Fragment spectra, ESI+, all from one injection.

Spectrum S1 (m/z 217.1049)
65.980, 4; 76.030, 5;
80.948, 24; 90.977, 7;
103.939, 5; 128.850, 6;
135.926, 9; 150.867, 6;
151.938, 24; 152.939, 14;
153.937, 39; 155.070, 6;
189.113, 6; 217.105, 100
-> Likely inorganic or metal-containing ion. Eluted at 547 s.

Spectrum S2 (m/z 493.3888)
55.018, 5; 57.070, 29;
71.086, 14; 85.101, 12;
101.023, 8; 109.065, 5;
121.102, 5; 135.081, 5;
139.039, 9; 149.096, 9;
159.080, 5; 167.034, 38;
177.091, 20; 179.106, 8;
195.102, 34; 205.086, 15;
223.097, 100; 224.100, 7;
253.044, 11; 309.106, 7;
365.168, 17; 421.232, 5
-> Best ion formula, uncertain: C30H53O5+. Eluted at 596 s.
Peaks: 55.018 C3H3O+; 57.070 C4H9+; 71.086 C5H11+; 85.101 C6H13+; 101.023 C4H5O3+; 109.065 C7H9O+; 121.102 C9H13+; 135.081 C9H11O+; 139.039 C7H7O3+; 149.096 C10H13O+; 159.080 C11H11O+; 167.034 C8H7O4+; 177.091 C11H13O2+; 179.106 C11H15O2+; 195.102 C11H15O3+; 205.086 C12H13O3+; 223.097 C12H15O4+

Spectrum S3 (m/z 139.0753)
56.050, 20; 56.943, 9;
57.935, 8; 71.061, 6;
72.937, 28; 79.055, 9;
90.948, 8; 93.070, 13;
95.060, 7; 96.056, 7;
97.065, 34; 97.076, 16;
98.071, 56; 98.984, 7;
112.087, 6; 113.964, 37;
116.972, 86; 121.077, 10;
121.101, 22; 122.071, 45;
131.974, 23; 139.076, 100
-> Ion C8H11O2+, likely [M+H]+ of C8H10O2; structure open. Eluted at 577 s.

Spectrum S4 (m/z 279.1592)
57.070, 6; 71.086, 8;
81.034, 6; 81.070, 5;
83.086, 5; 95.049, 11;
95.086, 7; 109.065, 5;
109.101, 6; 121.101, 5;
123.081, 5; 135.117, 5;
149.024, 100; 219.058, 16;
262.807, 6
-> Ion C16H23O4+, likely [M+H]+ of C16H22O4; structure open. Eluted at 655 s.
Peaks: 57.070 C4H9+; 71.086 C5H11+; 81.034 C5H5O+; 81.070 C6H9+; 83.086 C6H11+; 95.049 C6H7O+; 95.086 C7H11+; 109.065 C7H9O+; 109.101 C8H13+; 121.101 C9H13+; 123.081 C8H11O+; 135.117 C10H15+; 149.024 C8H5O3+
Ranked candidates for C16H22O4 [M+H]+: Dibutyl phthalate, CCCCOC(=O)c1ccccc1C(=O)OCCCC: 0.30; MEHP, CCCCC(CC)COC(=O)c1ccccc1C(=O)O: 0.08; Diisobutyl phthalate, CC(C)COC(=O)c1ccccc1C(=O)OCC(C)C: 0.04; none of these: 0.58

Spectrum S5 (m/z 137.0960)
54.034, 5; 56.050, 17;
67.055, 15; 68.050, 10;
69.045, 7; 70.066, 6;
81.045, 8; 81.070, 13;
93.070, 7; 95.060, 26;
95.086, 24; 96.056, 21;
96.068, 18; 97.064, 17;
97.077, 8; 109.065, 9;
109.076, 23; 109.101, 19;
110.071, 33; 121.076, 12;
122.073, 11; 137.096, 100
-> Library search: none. No confident formula. Mass differences fit CO to 109.101, C2H4 to 109.065, C2H2O to 95.086. Eluted at 583 s.

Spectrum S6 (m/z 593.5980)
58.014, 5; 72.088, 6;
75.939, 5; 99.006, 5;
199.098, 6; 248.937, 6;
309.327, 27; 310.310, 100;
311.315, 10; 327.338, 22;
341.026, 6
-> [M+H]+ of C38H76N2O2; probably CCCCCCCCCCCCCCCCCC(=O)NCCNC(=O)CCCCCCCCCCCCCCCCC or a near isomer. Likely class: Fatty Acyls. Eluted at 690 s.
Peaks: 309.327 C20H41N2+; 310.310 C20H40NO+; 327.338 C20H43N2O+
Ranked candidates for C38H76N2O2 [M+H]+: CCCCCCCCCCCCCCCCCC(=O)NCCNC(=O)CCCCCCCCCCCCCCCCC: 0.74; none of these: 0.26

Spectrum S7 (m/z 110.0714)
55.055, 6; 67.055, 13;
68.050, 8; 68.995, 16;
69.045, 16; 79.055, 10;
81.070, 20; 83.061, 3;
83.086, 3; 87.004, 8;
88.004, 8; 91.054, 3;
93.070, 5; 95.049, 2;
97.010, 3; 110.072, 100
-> The ion is C5H8N3+. Eluted at 662 s.

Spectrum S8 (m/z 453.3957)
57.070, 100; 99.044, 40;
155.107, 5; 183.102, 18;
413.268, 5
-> Best ion formula, uncertain: C28H53O4+. Eluted at 577 s.
Peaks: 57.070 C4H9+; 99.044 C5H7O2+; 155.107 C9H15O2+; 183.102 C10H15O3+

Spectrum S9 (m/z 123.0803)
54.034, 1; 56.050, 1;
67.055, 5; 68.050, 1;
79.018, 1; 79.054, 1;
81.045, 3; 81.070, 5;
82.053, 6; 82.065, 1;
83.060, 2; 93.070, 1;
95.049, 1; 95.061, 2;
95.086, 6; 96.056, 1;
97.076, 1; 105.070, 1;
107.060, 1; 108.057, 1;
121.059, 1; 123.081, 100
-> The ion is C8H11O+. Likely class: Phenols. Eluted at 578 s.
Peaks: 67.055 C5H7+ loss of C3H4O; 79.018 C5H3O+ loss of C3H8; 79.054 C6H7+ loss of C2H4O; 81.070 C6H9+ loss of C2H2O; 93.070 C7H9+ loss of CH2O; 95.049 C6H7O+ loss of C2H4; 95.086 C7H11+ loss of CO; 105.070 C8H9+ loss of H2O; 108.057 C7H8O+•; 123.081 precursor

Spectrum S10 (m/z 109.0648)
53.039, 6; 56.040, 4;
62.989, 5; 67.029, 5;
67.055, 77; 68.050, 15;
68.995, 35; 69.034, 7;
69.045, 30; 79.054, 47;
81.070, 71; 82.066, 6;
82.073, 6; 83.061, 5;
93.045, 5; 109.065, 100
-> Best ion formula, uncertain: C7H9O+. May be an in-source fragment. Eluted at 619 s.
Peaks: 53.039 C4H5+ loss of C3H4O; 67.055 C5H7+ loss of C2H2O; 69.034 C4H5O+ loss of C3H4; 79.054 C6H7+ loss of CH2O; 81.070 C6H9+ loss of CO; 109.065 precursor

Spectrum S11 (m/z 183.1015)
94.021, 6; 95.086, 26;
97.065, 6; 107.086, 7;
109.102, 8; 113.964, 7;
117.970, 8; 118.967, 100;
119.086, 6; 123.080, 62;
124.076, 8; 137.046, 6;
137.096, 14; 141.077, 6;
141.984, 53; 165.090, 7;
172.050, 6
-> The ion is C10H15O3+. Much of the strong signal is not assigned to this ion. Eluted at 704 s.

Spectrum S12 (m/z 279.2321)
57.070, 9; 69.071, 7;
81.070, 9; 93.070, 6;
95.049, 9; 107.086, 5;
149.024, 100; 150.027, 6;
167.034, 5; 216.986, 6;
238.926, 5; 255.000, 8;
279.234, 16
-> The ion is C18H31O2+. This scan alone may not settle the call. Much of the strong signal is not assigned to this ion. Eluted at 658 s.

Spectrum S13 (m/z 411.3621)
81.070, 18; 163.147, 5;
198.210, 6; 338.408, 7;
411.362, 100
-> Best ion formula, uncertain: C29H47O+. This scan alone may not settle the call. Eluted at 580 s.
Peaks: 81.070 C6H9+; 411.362 precursor
Ranked candidates for C29H46O [M+H]+: Stigmasta-3,5-dien-7-one, CCC(CCC(C)C1CCC2C3C(=O)C=C4C=CCCC4(C)C3CCC12C)C(C)C: 0.30; CC1=C2C=CC3C(CCC4(C)C(C(C)CCC(C)C(C)C)CCC34)C2(C)CCC1=O: 0.04; stigmast-1,4-dien-3-one, CCC(CCC(C)C1CCC2C3CCC4=CC(=O)C=CC4(C)C3CCC12C)C(C)C: 0.03; none of these: 0.63

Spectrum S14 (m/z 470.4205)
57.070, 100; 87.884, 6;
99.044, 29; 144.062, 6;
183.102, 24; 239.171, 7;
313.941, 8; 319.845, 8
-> Ion C28H56NO4+, likely [M+NH4]+ of C28H52O4; structure open. Eluted at 578 s.
Peaks: 57.070 C4H9+; 99.044 C5H7O2+; 183.102 C10H15O3+

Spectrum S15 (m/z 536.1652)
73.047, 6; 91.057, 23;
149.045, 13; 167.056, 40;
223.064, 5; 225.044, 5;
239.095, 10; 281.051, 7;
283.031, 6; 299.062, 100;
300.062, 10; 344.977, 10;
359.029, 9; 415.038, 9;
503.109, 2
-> Likely siloxane background ion. Eluted at 592 s.

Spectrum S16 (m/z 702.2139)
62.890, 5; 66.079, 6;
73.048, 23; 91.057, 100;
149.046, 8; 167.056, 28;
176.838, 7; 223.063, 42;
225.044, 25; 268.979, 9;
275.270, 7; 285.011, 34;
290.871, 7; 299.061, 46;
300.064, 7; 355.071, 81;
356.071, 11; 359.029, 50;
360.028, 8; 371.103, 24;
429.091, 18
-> Likely siloxane background ion. Eluted at 552 s.

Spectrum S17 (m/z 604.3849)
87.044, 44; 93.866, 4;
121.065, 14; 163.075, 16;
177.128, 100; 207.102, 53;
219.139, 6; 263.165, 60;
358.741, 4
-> Likely Cc1cc(CCC(=O)OCCOCCOCCOC(=O)CCc2cc(C)c(O)c(C(C)(C)C)c2)cc(C(C)(C)C)c1O (C34H50O8, [M+NH4]+). Eluted at 564 s.
Peaks: 87.044 C4H7O2+; 121.065 C8H9O+; 163.075 C10H11O2+; 177.128 C12H17O+ from *Cc1cc(C)c(O)c(C(C)(C)C)c1; 207.102 C12H15O3+; 219.139 C14H19O2+ from *C(=O)CCc1cc(C)c(O)c(C(C)(C)C)c1; 263.165 C16H23O3+ from *CCOC(=O)CCc1cc(C)c(O)c(C(C)(C)C)c1
Ranked candidates for C34H50O8 [M+NH4]+: Cc1cc(CCC(=O)OCCOCCOCCOC(=O)CCc2cc(C)c(O)c(C(C)(C)C)c2)cc(C(C)(C)C)c1O: 0.72; none of these: 0.28

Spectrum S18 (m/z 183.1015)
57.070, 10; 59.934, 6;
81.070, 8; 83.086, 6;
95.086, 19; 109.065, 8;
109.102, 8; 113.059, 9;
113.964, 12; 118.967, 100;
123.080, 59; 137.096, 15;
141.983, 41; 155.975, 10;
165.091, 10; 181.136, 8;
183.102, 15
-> The ion is C10H15O3+. Much of the strong signal is not assigned to this ion. Eluted at 616 s.

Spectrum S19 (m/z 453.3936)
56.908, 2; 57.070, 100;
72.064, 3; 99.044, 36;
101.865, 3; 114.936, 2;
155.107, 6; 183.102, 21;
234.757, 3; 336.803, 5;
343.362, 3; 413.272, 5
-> Best ion formula, uncertain: C28H53O4+. Eluted at 607 s.
Peaks: 57.070 C4H9+; 99.044 C5H7O2+; 155.107 C9H15O2+; 183.102 C10H15O3+

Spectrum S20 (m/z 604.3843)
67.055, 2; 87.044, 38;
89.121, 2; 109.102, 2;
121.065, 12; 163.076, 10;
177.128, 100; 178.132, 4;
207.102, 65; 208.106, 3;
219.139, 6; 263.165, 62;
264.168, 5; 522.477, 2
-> Likely Cc1cc(CCC(=O)OCCOCCOCCOC(=O)CCc2cc(C)c(O)c(C(C)(C)C)c2)cc(C(C)(C)C)c1O (C34H50O8, [M+NH4]+). Likely class: Benzene and substituted derivatives. Eluted at 686 s.
Peaks: 87.044 C4H7O2+; 121.065 C8H9O+; 163.076 C10H11O2+; 177.128 C12H17O+ from *Cc1cc(C)c(O)c(C(C)(C)C)c1; 207.102 C12H15O3+; 219.139 C14H19O2+ from *C(=O)CCc1cc(C)c(O)c(C(C)(C)C)c1; 263.165 C16H23O3+ from *CCOC(=O)CCc1cc(C)c(O)c(C(C)(C)C)c1
Ranked candidates for C34H50O8 [M+NH4]+: Cc1cc(CCC(=O)OCCOCCOCCOC(=O)CCc2cc(C)c(O)c(C(C)(C)C)c2)cc(C(C)(C)C)c1O: 0.72; none of these: 0.28

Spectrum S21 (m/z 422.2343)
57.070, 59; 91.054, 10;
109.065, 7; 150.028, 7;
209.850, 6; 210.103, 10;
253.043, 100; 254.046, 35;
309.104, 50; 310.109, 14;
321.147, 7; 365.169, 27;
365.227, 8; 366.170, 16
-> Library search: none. No confident formula. Eluted at 563 s.

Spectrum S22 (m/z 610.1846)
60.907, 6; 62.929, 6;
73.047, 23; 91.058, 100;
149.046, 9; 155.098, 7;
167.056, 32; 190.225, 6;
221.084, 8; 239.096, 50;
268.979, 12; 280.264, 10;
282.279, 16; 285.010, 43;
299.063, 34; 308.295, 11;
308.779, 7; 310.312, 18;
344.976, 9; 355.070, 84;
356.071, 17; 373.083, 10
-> Likely siloxane background ion. Eluted at 610 s.

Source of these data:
Acquired on: Q Exactive
Preparation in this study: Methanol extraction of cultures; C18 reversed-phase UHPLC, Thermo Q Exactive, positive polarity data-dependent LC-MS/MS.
Study design: Cheese-associated bacterial cultures were grown under different levels of iron limitation, with and without added iron, and extracted with methanol to look for siderophores. Cultures of two isolates and a CCA medium series are compared across dilution levels of the medium.
Run details: run type: standard; treatment: iron added
Project: Cheese culture extracts 20190516
Keywords: cheese, bacteria, siderophore
